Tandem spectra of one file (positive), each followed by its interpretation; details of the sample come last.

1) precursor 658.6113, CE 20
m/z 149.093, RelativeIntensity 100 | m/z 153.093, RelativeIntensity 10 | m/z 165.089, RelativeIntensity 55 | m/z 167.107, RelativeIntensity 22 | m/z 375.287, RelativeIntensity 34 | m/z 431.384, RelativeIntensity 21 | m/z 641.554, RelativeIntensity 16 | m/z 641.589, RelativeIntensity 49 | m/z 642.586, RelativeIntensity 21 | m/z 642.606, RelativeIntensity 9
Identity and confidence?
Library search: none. No confident formula. Mass differences fit NH3 to 641.589. Eluted at 8.1 min.

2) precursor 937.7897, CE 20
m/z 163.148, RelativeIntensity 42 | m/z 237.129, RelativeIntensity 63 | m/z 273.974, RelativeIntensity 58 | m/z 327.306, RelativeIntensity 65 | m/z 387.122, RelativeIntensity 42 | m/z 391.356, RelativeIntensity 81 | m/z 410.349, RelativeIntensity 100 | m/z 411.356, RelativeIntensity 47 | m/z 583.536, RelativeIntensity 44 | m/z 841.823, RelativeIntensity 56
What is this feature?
Best ion formula, uncertain: C59H105N2O6+. This ion alone may not settle the call. Eluted at 8.0 min.
Assigned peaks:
- 163.148 C12H19+
- 237.129 C17H17O+
- 327.306 C24H39+
- 411.356 C24H47N2O3+
- 583.536 C39H69NO2+•

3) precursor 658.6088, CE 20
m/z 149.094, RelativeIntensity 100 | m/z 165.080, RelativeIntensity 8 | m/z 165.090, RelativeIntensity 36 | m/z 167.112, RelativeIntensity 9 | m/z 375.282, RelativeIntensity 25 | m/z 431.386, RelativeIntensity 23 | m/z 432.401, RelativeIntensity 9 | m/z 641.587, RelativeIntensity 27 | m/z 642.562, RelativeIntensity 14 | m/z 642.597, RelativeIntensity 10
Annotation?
Best ion formula, uncertain: C43H80NO3+. The call may need more than this one scan. Much of the strong signal is not assigned to this ion. Eluted at 8.1 min.

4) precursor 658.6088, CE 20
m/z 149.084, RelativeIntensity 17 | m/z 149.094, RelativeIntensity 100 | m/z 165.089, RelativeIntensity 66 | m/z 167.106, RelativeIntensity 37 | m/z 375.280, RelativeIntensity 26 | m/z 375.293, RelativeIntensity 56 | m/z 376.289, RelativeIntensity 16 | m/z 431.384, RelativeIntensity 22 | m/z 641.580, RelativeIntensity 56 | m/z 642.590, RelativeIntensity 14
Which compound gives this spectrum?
Composition C43H80NO3+; not identified further. A better scan would help confirm this. Much of the strong signal is not assigned to this ion. Eluted at 8.1 min.

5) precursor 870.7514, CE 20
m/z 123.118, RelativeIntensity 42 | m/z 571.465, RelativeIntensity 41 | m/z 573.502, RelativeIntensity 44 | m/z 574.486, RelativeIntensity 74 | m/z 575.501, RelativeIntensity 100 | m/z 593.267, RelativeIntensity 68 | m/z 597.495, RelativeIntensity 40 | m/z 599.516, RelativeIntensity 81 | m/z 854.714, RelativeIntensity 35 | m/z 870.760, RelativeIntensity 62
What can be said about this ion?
Best ion formula, uncertain: C55H100NO6+. Eluted at 8.1 min.

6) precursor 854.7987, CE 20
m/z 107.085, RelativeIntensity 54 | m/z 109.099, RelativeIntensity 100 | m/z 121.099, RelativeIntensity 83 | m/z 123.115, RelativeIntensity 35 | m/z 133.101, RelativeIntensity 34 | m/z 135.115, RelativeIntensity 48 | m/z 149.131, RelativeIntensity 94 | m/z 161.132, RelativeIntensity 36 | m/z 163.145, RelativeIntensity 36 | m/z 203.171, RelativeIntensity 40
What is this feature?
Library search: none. No confident formula. Fragments with one fitting formula: 161.132 C12H17+, 107.085 C8H11+. Eluted at 8.1 min.

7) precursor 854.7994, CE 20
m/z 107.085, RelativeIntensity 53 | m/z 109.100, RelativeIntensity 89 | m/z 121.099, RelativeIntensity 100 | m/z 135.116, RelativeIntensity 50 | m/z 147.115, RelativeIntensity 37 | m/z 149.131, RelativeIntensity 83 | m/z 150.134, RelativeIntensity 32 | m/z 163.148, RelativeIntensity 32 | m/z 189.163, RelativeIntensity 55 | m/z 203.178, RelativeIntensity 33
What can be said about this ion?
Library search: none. No confident formula. Eluted at 8.1 min.

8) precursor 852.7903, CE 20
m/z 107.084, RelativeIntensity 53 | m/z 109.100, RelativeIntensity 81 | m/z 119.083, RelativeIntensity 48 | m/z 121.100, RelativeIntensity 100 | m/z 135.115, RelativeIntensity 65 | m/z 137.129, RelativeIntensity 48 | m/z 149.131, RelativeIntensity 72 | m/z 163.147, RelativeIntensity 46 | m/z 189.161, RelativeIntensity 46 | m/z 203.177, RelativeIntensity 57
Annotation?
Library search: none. No confident formula. Eluted at 8.1 min.

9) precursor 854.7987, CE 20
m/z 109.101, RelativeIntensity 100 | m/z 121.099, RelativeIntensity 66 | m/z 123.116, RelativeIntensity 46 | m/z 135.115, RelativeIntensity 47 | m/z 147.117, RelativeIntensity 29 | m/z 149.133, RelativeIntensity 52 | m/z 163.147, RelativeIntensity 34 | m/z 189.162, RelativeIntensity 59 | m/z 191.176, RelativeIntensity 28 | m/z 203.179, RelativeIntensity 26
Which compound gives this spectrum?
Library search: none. No confident formula. Fragments with one fitting formula: 147.117 C11H15+, 109.101 C8H13+. Eluted at 8.1 min.

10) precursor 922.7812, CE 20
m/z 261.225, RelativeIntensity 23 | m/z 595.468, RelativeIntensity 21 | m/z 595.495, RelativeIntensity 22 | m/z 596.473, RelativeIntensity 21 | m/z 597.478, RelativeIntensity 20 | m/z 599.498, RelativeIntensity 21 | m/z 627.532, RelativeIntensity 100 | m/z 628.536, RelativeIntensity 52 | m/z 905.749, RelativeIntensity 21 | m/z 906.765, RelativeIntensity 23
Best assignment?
Composition C59H104NO6+; not identified further. Eluted at 8.1 min.

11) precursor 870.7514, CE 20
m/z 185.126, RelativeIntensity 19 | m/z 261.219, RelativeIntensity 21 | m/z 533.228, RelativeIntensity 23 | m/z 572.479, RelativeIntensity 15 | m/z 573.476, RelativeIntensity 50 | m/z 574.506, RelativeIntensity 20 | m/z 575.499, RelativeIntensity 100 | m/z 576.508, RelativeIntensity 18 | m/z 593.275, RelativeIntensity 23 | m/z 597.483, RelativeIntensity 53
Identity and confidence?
Composition C55H100NO6+; not identified further. Eluted at 8.1 min.

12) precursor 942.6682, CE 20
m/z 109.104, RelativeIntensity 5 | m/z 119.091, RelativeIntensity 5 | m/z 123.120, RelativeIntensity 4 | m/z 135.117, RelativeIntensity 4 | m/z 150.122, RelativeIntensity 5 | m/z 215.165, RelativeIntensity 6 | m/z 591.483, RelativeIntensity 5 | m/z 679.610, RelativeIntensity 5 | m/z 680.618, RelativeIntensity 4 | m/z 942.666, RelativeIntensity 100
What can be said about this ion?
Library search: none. No confident formula. Eluted at 8.1 min.

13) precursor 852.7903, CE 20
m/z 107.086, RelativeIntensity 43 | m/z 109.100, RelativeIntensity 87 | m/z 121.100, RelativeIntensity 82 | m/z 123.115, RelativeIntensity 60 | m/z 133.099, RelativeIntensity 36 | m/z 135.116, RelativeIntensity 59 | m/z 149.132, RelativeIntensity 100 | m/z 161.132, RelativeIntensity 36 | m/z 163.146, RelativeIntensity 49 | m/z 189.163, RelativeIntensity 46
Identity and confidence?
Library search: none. No confident formula. Fragments with one fitting formula: 107.086 C8H11+. Eluted at 8.1 min.

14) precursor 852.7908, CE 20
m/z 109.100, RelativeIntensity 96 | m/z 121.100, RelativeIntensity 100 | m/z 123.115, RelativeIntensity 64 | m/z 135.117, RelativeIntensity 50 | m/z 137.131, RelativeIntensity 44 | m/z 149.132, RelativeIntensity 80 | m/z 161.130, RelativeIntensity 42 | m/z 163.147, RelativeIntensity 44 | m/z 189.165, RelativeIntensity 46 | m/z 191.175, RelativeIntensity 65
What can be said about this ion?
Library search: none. No confident formula. Eluted at 8.1 min.

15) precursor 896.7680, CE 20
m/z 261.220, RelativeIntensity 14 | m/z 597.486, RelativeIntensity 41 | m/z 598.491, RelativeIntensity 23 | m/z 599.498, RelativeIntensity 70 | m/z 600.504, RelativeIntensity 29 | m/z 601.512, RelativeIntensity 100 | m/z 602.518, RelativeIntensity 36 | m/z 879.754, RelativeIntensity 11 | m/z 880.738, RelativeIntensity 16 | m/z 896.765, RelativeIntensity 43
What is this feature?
Composition C57H102NO6+; not identified further. A better scan would help confirm this. Eluted at 8.1 min.

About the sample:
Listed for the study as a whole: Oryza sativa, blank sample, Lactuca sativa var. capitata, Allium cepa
Acquired on: Waters Xevo G2 Q-Tof
This injection: tissue: leaf; organism: Laurus nobilis
Title: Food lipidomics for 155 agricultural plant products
